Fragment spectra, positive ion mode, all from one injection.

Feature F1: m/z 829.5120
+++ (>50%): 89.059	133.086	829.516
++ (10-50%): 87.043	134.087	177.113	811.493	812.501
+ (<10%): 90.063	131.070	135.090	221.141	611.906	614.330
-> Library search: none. Formula: undetermined. Small ions: 133.086 C6H13O3+, 131.070 C6H11O3+, 89.059 C4H9O2+. RT = 197 s

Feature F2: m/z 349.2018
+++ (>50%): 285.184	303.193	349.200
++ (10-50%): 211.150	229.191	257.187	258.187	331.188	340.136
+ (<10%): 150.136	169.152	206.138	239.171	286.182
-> Tentative composition C20H29O5+. RT = 223 s

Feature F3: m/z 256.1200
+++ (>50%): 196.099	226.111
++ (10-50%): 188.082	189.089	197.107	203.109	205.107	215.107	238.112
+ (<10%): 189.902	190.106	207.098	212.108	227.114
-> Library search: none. Formula: undetermined. Mass differences fit C2H4O2 to 196.099. RT = 363 s

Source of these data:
Species: Homo sapiens
MS platform: maXis
Study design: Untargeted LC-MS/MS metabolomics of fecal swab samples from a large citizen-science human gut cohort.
Clinical group: healthy
Material: feces
Extract: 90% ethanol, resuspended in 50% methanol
Project: AmericanGut3K dataset
Accession: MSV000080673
